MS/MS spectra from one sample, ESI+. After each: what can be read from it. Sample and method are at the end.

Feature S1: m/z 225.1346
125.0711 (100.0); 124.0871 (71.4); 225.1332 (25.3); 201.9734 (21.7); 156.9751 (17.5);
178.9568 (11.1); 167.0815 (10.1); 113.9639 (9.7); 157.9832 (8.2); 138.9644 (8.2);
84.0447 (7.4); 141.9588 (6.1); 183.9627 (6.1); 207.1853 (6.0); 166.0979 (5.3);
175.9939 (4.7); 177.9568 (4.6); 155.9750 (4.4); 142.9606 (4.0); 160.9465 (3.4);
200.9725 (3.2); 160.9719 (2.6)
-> Low-mass fragments fit 167.0815 C8H11N2O2+, 166.0979 C8H12N3O+, 125.0711 C6H9N2O+, 124.0871 C6H10N3+, 84.0447 C4H6NO+. Ranked ion formulas (unconfirmed): C10H17N4O2+ (score 0.10, explains 40%). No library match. Retention 781 s.

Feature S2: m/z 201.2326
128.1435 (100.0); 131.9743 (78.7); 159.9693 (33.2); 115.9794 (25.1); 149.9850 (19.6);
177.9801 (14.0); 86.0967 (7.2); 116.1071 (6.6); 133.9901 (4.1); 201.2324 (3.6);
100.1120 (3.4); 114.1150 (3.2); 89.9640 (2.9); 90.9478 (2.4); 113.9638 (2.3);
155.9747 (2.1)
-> Tentative composition C12H29N2+. Some main peaks are unassigned, so the spectrum may be mixed. Retention 783 s.

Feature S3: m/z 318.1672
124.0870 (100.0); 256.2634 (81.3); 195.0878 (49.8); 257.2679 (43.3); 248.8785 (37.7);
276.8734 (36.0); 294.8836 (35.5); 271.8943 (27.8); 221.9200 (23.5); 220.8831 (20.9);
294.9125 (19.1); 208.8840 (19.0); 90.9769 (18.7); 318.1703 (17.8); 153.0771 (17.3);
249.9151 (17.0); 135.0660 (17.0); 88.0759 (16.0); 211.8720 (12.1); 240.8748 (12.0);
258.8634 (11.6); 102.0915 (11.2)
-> Low-mass fragments fit 153.0771 C6H9N4O+, 124.0870 C6H10N3+, 102.0915 C5H12NO+, 88.0759 C4H10NO+. No formula scored well. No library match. Retention 782 s.

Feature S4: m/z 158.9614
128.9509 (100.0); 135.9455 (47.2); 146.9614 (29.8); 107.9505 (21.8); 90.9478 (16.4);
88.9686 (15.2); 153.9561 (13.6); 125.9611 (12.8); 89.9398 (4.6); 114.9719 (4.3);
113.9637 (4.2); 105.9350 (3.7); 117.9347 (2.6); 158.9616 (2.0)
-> Reads as inorganic or metal-containing ion. Retention 835 s.

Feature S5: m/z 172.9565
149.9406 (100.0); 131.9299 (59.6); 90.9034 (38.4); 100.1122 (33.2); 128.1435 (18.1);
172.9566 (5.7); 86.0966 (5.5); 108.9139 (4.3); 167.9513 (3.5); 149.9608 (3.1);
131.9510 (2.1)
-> Likely iron adduct ion: FeC4H6N2Cl+. Retention 785 s.

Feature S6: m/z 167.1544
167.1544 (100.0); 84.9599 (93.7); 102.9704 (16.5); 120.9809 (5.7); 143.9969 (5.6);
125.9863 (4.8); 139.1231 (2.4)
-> Tentative composition C10H19N2+. This spectrum alone may not be enough to confirm it. Some main peaks are unassigned, so the spectrum may be mixed. Retention 796 s.

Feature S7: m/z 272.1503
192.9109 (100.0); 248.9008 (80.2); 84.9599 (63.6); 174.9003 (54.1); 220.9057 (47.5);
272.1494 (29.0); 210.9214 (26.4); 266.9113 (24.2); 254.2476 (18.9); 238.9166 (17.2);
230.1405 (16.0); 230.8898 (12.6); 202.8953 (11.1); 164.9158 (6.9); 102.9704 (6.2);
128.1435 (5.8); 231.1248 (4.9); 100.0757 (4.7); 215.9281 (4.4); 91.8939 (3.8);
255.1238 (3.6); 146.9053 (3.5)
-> Reads as inorganic or metal-containing ion. Retention 782 s.

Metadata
MS platform: Q Exactive
Sample metadata: method: Q Exactive; run type: blank
Study: 220420 PcuspJA EnvMetabOrbi
Keywords: Ocean
